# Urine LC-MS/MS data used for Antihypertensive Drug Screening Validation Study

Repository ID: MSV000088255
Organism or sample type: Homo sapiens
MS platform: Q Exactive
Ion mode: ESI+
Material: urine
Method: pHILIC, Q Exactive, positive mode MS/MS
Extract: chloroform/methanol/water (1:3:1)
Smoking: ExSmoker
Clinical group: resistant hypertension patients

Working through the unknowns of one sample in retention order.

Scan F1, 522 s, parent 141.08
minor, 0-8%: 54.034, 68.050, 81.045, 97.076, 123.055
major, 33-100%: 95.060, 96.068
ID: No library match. No formula scored well. Fragments with one fitting formula: 68.050 C4H6N+.

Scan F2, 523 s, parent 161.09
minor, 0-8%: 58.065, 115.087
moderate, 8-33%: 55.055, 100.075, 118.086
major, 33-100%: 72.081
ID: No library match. No formula scored well. Fragments with one fitting formula: 118.086 C5H12NO2+, 100.075 C5H10NO+.

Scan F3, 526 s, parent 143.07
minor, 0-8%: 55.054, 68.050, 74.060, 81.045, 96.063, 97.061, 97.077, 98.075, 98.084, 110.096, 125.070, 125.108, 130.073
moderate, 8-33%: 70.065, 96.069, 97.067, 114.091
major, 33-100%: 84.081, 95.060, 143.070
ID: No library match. No formula scored well. Fragments with one fitting formula: 95.060 C5H7N2+, 81.045 C4H5N2+, 74.060 C3H8NO+, 70.065 C4H8N+, 68.050 C4H6N+.

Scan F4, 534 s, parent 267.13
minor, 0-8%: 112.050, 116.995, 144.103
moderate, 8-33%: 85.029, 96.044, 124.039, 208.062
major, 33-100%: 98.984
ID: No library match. No formula scored well. Fragments with one fitting formula: 96.044 C5H6NO+, 85.029 C4H5O2+.

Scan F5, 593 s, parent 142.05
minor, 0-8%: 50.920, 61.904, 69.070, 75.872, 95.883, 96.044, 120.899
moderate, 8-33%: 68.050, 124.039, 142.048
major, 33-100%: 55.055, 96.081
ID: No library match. No formula scored well. Fragments with one fitting formula: 124.039 C6H6NO2+, 68.050 C4H6N+, 55.055 C4H7+.

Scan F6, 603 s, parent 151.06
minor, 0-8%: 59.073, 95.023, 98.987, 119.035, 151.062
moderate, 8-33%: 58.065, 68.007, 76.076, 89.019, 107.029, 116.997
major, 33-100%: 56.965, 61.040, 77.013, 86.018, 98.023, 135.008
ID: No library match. No formula scored well. Fragments with one fitting formula: 58.065 C3H8N+.

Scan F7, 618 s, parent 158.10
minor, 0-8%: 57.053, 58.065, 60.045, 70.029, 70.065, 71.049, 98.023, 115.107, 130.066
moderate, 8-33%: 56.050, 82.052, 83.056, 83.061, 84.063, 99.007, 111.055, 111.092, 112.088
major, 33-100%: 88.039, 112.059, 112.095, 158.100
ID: Ion formula probably C7H13N2O2+. The selected precursor is its M+1 isotope peak.

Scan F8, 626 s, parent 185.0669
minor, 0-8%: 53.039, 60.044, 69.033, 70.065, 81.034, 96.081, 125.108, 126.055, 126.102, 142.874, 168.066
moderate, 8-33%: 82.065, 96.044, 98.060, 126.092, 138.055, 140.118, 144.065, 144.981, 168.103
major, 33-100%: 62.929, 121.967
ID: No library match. No formula scored well. Fragments with one fitting formula: 144.065 C6H10NO3+, 138.055 C7H8NO2+, 126.055 C6H8NO2+, 96.044 C5H6NO+, 82.065 C5H8N+, 70.065 C4H8N+, 69.033 C4H5O+, 60.044 C2H6NO+.

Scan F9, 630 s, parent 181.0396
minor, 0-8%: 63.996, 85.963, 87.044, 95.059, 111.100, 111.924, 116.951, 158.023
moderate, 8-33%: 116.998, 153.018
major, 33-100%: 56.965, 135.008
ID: Probably not a sample metabolite as such: calcium adduct ion, CaC5H9N4O+. Estimated probability 0.65.

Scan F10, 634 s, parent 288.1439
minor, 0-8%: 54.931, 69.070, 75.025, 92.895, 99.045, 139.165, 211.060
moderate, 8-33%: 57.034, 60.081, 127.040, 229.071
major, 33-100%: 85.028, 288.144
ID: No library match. No formula scored well. Fragments with one fitting formula: 127.040 C6H7O3+, 99.045 C5H7O2+, 85.028 C4H5O2+, 60.081 C3H10N+, 57.034 C3H5O+. Often a marker: 85.028 (the acylcarnitine marker); isomers are possible.

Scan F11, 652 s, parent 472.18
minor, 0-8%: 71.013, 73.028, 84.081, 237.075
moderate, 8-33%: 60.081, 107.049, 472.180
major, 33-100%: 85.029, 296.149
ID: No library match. No formula scored well. Fragments with one fitting formula: 107.049 C7H7O+, 85.029 C4H5O2+, 60.081 C3H10N+. Often a marker: 85.029 (the acylcarnitine marker); isomers are possible.

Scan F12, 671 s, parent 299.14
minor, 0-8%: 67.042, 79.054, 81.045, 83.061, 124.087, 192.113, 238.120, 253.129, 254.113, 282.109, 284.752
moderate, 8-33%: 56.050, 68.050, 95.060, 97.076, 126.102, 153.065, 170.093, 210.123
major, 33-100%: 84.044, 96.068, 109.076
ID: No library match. No formula scored well. Fragments with one fitting formula: 109.076 C6H9N2+, 97.076 C5H9N2+, 95.060 C5H7N2+, 84.044 C4H6NO+, 83.061 C4H7N2+, 68.050 C4H6N+, 56.050 C3H6N+. Often a marker: 84.044 (glutamate or glutamine fragment); isomers are possible.

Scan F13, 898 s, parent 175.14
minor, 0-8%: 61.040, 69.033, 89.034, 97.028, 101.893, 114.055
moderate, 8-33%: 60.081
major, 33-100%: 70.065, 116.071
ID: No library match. No formula scored well.

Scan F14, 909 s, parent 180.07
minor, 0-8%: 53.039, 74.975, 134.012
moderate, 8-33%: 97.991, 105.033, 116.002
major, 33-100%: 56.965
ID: Probably not a sample metabolite as such: calcium adduct ion, CaC8H14NO+. Estimated probability 0.64.

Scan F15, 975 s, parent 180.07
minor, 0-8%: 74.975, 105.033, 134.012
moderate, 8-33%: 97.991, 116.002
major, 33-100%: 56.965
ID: Probably not a sample metabolite as such: calcium adduct ion, CaC8H14NO+. Estimated probability 0.64.

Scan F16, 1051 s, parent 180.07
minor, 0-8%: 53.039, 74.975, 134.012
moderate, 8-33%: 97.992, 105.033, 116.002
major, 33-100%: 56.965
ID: Probably not a sample metabolite as such: calcium adduct ion, CaC8H14NO+. Estimated probability 0.64.

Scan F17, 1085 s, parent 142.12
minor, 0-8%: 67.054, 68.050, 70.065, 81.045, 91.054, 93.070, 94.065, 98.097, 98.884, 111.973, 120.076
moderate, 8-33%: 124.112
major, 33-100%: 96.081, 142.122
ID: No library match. No formula scored well. Fragments with one fitting formula: 98.097 C6H12N+, 96.081 C6H10N+, 68.050 C4H6N+.

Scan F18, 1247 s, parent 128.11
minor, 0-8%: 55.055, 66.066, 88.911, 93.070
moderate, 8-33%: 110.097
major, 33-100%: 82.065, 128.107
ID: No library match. No formula scored well.
